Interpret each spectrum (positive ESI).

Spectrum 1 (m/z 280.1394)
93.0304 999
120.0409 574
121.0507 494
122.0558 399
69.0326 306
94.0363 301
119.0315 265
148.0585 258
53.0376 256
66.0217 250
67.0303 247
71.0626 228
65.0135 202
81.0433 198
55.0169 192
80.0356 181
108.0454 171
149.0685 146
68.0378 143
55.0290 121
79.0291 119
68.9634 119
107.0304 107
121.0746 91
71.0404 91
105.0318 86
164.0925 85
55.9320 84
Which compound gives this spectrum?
Small ions: 67.0303 C3H3N2+, 55.0290 C2H3N2+, 55.0169 C3H3O+. Tentative formulas, best first: C12H18N5O3+, score 0.49. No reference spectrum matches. tR 33 s.

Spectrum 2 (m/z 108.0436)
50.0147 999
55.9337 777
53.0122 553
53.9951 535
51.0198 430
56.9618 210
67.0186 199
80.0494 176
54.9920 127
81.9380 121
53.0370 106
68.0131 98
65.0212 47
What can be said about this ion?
Composition C6H6NO+; not identified further. This scan alone may not settle the call. Some main peaks are unassigned, so the spectrum may be mixed. tR 27 s.

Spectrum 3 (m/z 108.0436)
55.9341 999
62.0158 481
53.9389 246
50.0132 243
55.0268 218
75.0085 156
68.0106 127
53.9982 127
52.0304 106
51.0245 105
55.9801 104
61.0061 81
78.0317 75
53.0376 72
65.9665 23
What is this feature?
Composition C6H6NO+; not identified further. This scan alone may not settle the call. Some main peaks are unassigned, so the spectrum may be mixed. tR 30 s.

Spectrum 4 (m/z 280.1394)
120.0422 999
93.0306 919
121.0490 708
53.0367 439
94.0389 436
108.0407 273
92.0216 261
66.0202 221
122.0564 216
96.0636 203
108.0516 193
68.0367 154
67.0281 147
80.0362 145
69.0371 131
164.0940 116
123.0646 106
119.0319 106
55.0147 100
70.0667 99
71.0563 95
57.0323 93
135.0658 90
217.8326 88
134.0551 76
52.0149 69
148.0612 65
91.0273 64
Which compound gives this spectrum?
Small ions: 67.0281 C3H3N2+, 57.0323 C3H5O+. Tentative formulas, best first: C12H18N5O3+, score 0.27. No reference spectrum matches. tR 34 s.

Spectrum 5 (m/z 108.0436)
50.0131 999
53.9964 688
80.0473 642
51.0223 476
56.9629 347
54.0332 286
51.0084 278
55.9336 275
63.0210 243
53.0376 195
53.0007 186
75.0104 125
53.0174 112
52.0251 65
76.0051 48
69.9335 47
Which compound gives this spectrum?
Composition C6H6NO+; not identified further. This scan alone may not settle the call. tR 26 s.

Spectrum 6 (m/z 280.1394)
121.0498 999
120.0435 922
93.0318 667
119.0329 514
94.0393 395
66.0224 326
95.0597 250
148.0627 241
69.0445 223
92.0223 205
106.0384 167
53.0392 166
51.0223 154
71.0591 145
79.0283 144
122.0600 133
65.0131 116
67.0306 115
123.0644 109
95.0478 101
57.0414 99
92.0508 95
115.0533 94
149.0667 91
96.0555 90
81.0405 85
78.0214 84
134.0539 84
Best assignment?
Small ions: 71.0591 C3H7N2+, 69.0445 C3H5N2+, 53.0392 C4H5+. Tentative formulas, best first: C12H18N5O3+, score 0.43. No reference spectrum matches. tR 34 s.

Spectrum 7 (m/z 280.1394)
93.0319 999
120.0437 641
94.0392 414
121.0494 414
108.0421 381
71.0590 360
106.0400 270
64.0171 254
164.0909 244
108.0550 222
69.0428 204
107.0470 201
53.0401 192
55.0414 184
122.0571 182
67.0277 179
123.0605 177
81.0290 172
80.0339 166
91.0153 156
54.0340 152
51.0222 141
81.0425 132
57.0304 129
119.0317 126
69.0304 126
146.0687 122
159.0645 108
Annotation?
Small ions: 71.0590 C3H7N2+, 69.0428 C3H5N2+, 67.0277 C3H3N2+, 54.0340 C3H4N+. Tentative formulas, best first: C12H18N5O3+, score 0.38. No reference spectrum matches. tR 24 s.

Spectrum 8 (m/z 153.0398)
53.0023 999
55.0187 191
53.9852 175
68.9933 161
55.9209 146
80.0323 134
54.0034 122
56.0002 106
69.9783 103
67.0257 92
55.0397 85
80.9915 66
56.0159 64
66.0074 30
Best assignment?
Likely formula C5H4N4O2 ([M+H]+, ion C5H5N4O2+). tR 32 s.
Peak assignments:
  53.0023 C3HO+
  55.0187 C3H3O+
Candidates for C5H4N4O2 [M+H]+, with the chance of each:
  methyl 3-diazopyrazole-4-carboxylate, COC(=O)C1=CN=NC1=[N+]=[N-] (13%)
  other (87%)

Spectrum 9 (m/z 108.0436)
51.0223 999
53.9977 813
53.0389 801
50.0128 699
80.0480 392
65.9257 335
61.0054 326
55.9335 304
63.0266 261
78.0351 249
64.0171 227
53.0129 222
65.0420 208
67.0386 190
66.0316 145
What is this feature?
Likely formula C6H5NO ([M+H]+, ion C6H6NO+). This scan alone may not settle the call. tR 25 s.
Peak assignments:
  51.0223 C4H3+
  53.0389 C4H5+
  53.9977 C2NO+
  64.0171 C4H2N+
  78.0351 C5H4N+
  80.0480 C5H6N+
Candidates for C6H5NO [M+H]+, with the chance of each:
  5-methylidenepyridin-2-one, C=C1C=CC(=O)N=C1 (6%)
  C=CC=CC(=O)C#N (in silico) (6%)
  3-methylidenepyridin-2-one, C=C1C=CC=NC1=O (3%)
  other (85%)

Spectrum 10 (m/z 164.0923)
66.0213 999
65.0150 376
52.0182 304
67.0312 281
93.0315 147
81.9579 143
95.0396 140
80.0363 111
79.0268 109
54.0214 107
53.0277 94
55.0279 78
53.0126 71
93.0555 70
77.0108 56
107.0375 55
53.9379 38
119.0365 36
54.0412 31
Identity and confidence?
[M+H]+ of C7H9N5; best candidate, uncertain: 6-dimethylaminopurine, CN(C)c1ncnc2nc[nH]c12. This scan alone may not settle the call. tR 34 s.
Peak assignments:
  52.0182 C3H2N+
  53.0126 C2HN2+
  55.0279 C2H3N2+
Candidates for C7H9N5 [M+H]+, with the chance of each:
  6-dimethylaminopurine, CN(C)c1ncnc2nc[nH]c12 (67%)
  N,N-dimethylpurin-4-amine, CN(C)C12N=CN=CC1=NC=N2 (3%)
  other (30%)

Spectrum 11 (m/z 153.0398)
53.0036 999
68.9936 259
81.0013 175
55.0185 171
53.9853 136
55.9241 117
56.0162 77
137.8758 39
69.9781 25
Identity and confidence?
Likely formula C5H4N4O2 ([M+H]+, ion C5H5N4O2+). tR 33 s.
Peak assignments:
  53.0036 C3HO+
  55.0185 C3H3O+
Candidates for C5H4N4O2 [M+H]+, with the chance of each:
  methyl 3-diazopyrazole-4-carboxylate, COC(=O)C1=CN=NC1=[N+]=[N-] (13%)
  other (87%)

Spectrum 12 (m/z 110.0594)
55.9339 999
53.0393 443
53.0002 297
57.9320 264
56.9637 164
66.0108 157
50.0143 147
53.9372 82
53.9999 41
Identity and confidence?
Best ion formula, uncertain: C6H8NO+. Some main peaks are unassigned, so the spectrum may be mixed. tR 30 s.

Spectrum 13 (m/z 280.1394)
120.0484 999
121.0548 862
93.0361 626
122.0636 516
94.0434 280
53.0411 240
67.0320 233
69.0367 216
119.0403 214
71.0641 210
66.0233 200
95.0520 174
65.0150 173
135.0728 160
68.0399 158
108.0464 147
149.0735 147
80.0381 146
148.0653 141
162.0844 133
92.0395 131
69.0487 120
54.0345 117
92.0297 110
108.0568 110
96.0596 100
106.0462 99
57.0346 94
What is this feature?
Small ions: 57.0346 C3H5O+, 54.0345 C3H4N+. Tentative formulas, best first: C12H26NO2S2+, score 0.09. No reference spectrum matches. tR 32 s.

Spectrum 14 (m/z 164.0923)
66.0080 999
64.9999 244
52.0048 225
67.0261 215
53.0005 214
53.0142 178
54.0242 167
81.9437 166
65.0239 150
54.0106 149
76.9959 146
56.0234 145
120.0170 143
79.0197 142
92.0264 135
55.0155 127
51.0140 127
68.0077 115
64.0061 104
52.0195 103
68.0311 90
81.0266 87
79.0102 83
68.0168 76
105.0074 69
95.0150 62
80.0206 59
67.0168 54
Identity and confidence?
Best ion formula, uncertain: C7H10N5+. Some main peaks are unassigned, so the spectrum may be mixed. tR 33 s.

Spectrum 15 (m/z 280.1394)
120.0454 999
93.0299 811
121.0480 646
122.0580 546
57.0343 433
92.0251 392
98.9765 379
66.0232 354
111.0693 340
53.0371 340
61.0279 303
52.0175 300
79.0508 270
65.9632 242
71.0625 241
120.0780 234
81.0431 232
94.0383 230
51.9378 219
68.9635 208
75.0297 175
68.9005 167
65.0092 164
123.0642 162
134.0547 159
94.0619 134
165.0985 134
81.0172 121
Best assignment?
Small ions: 61.0279 C2H5O2+, 57.0343 C3H5O+, 52.0175 C3H2N+. Formula: undetermined. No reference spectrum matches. tR 26 s.

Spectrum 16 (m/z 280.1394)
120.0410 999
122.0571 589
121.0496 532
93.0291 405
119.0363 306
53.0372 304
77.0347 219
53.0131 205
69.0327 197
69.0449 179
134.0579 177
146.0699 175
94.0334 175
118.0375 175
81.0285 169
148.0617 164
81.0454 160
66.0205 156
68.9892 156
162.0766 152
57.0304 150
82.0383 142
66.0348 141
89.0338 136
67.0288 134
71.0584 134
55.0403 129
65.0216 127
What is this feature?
Small ions: 82.0383 C3H4N3+, 81.0454 C4H5N2+, 69.0449 C3H5N2+, 67.0288 C3H3N2+, 66.0348 C4H4N+, 53.0131 C2HN2+. Tentative formulas, best first: C12H18N5O3+, score 0.38. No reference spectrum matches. tR 25 s.

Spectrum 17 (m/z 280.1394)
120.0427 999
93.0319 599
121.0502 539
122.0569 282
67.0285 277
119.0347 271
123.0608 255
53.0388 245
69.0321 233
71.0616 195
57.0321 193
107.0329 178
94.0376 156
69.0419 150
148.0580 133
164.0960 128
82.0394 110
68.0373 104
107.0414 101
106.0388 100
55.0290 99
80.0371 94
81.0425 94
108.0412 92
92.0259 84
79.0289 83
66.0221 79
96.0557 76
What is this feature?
Small ions: 71.0616 C3H7N2+, 67.0285 C3H3N2+, 57.0321 C3H5O+, 55.0290 C2H3N2+, 53.0388 C4H5+. Tentative formulas, best first: C12H18N5O3+, score 0.31. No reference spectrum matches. tR 31 s.

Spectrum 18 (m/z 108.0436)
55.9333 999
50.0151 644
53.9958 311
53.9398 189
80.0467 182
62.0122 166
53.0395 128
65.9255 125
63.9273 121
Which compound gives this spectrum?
Composition C6H6NO+; not identified further. This scan alone may not settle the call. Some main peaks are unassigned, so the spectrum may be mixed. tR 30 s.

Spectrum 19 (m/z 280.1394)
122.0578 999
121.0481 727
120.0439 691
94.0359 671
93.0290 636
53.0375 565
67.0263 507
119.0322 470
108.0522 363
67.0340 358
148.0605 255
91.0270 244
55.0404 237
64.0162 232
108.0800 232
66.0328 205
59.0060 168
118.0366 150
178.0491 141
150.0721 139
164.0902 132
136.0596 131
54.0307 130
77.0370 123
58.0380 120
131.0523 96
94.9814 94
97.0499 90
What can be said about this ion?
Formula: undetermined. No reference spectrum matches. tR 25 s.

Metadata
Organism or sample type: Antarctic bacteria
Instrument: Agilent QTOF
Medium: M2
Dataset: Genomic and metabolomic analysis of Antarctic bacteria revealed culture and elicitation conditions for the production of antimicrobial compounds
Keywords: Metabolome, Antarctic, Bacteria
Accession: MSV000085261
